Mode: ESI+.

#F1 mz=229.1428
strong (>30%): 147.1164 [C11H15+ (loss of CH6O4)] 165.1270 [C11H17O+ (loss of CH2O2 + H2O)] 229.1422 [C12H21O4+ precursor]
medium (5-30%): 81.0698 [C6H9+] 105.0696 [C8H9+] 123.1164 [C9H15+] 127.0751 [C7H11O2+] 151.0389 157.1008 [C12H13+ (loss of H8O4)] 175.1112 [C12H15O+ (loss of 3 H2O)]
Call: Likely the lipid FA 12:2;O2 (C12H20O4, [M+H]+). Elutes at 3.2 min.

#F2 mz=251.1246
strong (>30%): 251.1240 [C12H20NaO4+ precursor]
medium (5-30%): 95.0854 [C7H11+] 99.0440 [C5H7O2+] 107.0852 [C8H11+] 113.0592 [C6H9O2+] 114.0629 119.0852 [C9H11+] 123.0801 [C8H11O+] 135.0800 [C9H11O+] 233.1536
Call: Ion formula probably C12H20NaO4+. This scan alone may not settle the call. Elutes at 3.2 min.

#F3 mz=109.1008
strong (>30%): 81.0698 [C6H9+ (loss of C2H4)] 86.0062 109.1009 [C8H13+ precursor]
medium (5-30%): 79.0542 [C6H7+ (loss of C2H6)] 91.0540 94.0412
weak (<5%): 77.0007 93.9956 107.0490 107.0853
Call: The ion is C8H13+. This scan alone may not settle the call. Elutes at 3.2 min.

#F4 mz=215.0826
strong (>30%): 159.0202 [C6H8O3P+ (loss of C4H8)]
medium (5-30%): 109.1009 [C8H13+] 137.0957 169.1216 187.0513 [C8H12O3P+ (loss of C2H4)] 198.0909 215.0829 [C10H16O3P+ precursor]
weak (<5%): 95.0852 161.1319 197.1170
Call: [M+H]+ of C10H15O3P; best candidate, uncertain: diethoxyphosphorylbenzene, CCOP(=O)(OCC)c1ccccc1. Elutes at 3.2 min.
Chance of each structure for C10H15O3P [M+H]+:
diethoxyphosphorylbenzene, CCOP(=O)(OCC)c1ccccc1 (53%)
none of these (47%)

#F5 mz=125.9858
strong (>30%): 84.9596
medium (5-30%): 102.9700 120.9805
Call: Reads as calcium adduct ion (CaC3H4NO2+). Elutes at 3.2 min.

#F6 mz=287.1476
strong (>30%): 113.0593 [C6H9O2+] 181.0853 [C10H13O3+] 199.0958 [C10H15O4+ (loss of C4H8O2)] 287.1478 [C14H23O6+ precursor]
medium (5-30%): 81.0698 [C6H9+] 89.0595 [C4H9O2+] 109.0645 [C7H9O+] 127.0749 [C7H11O2+] 153.0905 [C9H13O2+] 243.1219 [C12H19O5+ (loss of C2H4O)]
Call: Ion formula probably C14H23O6+. The call may need more than this one scan. Elutes at 3.3 min.
Chance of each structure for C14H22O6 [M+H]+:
C=C(C)C(=O)OCCOCCOCCOC(=O)C(=C)C (37%)
none of these (63%)

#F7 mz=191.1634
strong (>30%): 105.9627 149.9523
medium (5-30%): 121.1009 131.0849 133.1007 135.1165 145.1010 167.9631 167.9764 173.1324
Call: The ion is C10H23O3+. This scan alone may not settle the call. Much of the strong signal is not assigned to this ion. Elutes at 3.3 min.

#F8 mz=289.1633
strong (>30%): 89.0595 [C4H9O2+] 133.0855 [C6H13O3+] 225.0426 289.1642 [C14H25O6+ precursor]
medium (5-30%): 90.9763 113.0593 [C6H9O2+] 129.0907 [C7H13O2+] 155.1062 [C9H15O2+] 183.1012 [C10H15O3+] 243.0520
Call: Ion C14H25O6+, likely [M+H]+ of C14H24O6; structure open. This scan alone may not settle the call. Elutes at 3.3 min.

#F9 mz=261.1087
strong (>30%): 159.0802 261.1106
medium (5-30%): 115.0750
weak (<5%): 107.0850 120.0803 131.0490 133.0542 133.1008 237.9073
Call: Low-mass fragments fit 133.1008 C10H13+, 120.0803 C8H10N+, 115.0750 C6H11O2+, 107.0850 C8H11+. Tentative formulas, best first: C13H18NaO4+ (score 0.10, explains 70%). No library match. Elutes at 3.3 min.

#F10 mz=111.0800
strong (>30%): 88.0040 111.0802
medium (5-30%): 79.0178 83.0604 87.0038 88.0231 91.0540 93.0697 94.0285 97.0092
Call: Ion C7H11O+, likely [M+H]+ of C7H10O; structure open. Elutes at 3.4 min.

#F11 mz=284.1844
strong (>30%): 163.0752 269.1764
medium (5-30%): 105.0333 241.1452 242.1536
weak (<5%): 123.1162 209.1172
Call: Ion formula probably C15H26NO4+. This scan alone may not settle the call. Elutes at 3.4 min.

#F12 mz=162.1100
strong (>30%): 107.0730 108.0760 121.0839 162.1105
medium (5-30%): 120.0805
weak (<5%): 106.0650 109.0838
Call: The ion is C10H13N2+. The selected precursor is its M+1 isotope peak. Elutes at 3.5 min.

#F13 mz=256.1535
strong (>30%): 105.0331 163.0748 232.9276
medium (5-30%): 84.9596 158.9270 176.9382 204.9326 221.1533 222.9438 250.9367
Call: Ion C13H22NO4+, likely [M+NH4]+ of C13H18O4; structure open. Elutes at 3.5 min.

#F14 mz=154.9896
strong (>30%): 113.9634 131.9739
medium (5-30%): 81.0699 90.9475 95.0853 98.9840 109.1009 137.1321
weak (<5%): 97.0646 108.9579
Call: Likely inorganic or metal-containing ion. Elutes at 3.5 min.

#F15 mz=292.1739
strong (>30%): 89.0595 [C4H9O2+] 101.0595 [C5H9O2+] 113.0594 [C6H9O2+] 133.0856 [C6H13O3+]
medium (5-30%): 232.0961
weak (<5%): 95.0853
Call: Ion formula probably C13H26NO6+. Elutes at 3.6 min.

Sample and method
Source: Homo sapiens
Instrument: Q Exactive
Preparation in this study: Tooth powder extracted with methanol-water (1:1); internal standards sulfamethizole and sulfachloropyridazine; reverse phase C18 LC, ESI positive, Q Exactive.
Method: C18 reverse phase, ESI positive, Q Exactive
Extract: methanol-water (1:1)
Material: tooth powder
Clinical group: no disease reported
Project: phase2 1000 teeth
